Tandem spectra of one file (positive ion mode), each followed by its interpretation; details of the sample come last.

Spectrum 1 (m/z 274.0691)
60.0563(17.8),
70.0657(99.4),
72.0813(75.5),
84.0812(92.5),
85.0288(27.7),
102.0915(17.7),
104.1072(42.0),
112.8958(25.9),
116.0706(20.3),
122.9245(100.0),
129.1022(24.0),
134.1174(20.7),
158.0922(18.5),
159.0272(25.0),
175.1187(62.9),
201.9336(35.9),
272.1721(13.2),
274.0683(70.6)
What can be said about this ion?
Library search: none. No confident formula. Fragments with one fitting formula: 158.0922 C6H12N3O2+, 134.1174 C6H16NO2+, 116.0706 C5H10NO2+, 104.1072 C5H14NO+, 85.0288 C4H5O2+, 84.0812 C5H10N+, 72.0813 C4H10N+, 70.0657 C4H8N+. Commonly read as 104.1072 (choline), 84.0812 (lysine or pipecolate immonium), 70.0657 (proline immonium), though other structures fit. Eluted at 18 s.

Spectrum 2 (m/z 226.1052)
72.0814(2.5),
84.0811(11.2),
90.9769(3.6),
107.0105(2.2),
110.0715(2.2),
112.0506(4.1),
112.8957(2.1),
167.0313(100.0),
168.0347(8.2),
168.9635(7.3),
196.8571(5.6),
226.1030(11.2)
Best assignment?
Tentatively Acetylcarnitine, CC(=O)OC(CC(=O)O)C[N+](C)(C)C (C9H17NO4, [M+Na]+). Eluted at 17 s.
Possible structures for C9H18NO4 [M+Na]+ (probability): Acetylcarnitine, CC(=O)OC(CC(=O)O)C[N+](C)(C)C 50% | none of these 50%
Peaks: m/z 84.0811 C5H10N+ (loss of C4H7NaO4) | m/z 167.0313 C6H8NaO4+ (loss of C3H9N) | m/z 226.1030 C9H17NNaO4+ (precursor)

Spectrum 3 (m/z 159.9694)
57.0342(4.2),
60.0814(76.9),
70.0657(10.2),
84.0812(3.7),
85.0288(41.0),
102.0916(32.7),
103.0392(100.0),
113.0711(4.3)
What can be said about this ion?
Likely inorganic or metal-containing ion. A better scan would help confirm this. Eluted at 14 s.

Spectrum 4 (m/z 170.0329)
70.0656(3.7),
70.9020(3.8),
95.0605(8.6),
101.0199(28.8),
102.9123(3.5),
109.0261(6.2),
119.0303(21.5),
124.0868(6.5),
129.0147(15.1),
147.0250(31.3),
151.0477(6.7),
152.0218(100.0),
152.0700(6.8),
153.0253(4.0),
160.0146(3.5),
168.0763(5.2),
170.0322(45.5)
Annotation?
Likely Creatine, CN(CC(=O)O)C(=N)N (C4H9N3O2, [M+K]+). Another ion of the same compound would help confirm this. Eluted at 17 s.
Peaks: m/z 152.0218 C4H7KN3O+ (loss of H2O) | m/z 170.0322 C4H9KN3O2+ (precursor)

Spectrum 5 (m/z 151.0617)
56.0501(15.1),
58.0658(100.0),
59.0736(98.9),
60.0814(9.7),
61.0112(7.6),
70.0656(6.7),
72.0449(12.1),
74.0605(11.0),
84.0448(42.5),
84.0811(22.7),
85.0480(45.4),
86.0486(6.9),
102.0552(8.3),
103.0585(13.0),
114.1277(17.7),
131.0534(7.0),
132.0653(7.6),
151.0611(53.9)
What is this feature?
Tentative composition C6H7N4O+. A better scan would help confirm this. Much of the strong signal is not assigned to this ion. Eluted at 14 s.

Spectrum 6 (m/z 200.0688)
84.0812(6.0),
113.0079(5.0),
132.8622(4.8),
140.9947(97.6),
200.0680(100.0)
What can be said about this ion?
Ion C7H15KNO3+, likely [M+K]+ of C7H15NO3; structure open. Another ion of the same compound would help confirm this. Eluted at 17 s.
Peaks: m/z 84.0812 C5H10N+ (loss of C2H5KO3) | m/z 140.9947 C4H6KO3+ (loss of C3H9N) | m/z 200.0680 C7H15KNO3+ (precursor)

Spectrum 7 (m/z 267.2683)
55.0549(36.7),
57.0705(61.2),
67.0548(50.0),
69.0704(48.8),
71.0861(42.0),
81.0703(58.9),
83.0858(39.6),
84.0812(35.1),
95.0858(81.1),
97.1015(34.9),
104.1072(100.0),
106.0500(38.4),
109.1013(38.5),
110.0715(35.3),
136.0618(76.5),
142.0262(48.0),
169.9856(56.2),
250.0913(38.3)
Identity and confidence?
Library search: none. No confident formula. Fragments with one fitting formula: 109.1013 C8H13+, 97.1015 C7H13+, 95.0858 C7H11+, 83.0858 C6H11+, 81.0703 C6H9+, 71.0861 C5H11+, 69.0704 C5H9+, 67.0548 C5H7+, 57.0705 C4H9+, 55.0549 C4H7+. Eluted at 14 s.

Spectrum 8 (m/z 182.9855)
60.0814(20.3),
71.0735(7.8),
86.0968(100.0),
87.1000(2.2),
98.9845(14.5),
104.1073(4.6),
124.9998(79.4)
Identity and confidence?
Probably not a sample metabolite as such: iron adduct ion, FeC5H7N2O2+. A better scan would help confirm this. Eluted at 14 s.

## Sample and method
Species: Mus musculus
Acquired on: Q Exactive Plus
Study design: Large intestine tissue from mice infected with Trypanosoma cruzi (acute stage) or uninfected was profiled by untargeted metabolomics. Infected mice were treated for 10 days with carnitine, benznidazole or vehicle to see how treatment changes the gut metabolome.
This injection: material: large intestine tissue; health: acute Chagas disease (T. cruzi infected); treatment: carnitine; intestine segment position: A; time: 10 days of treatment
Project: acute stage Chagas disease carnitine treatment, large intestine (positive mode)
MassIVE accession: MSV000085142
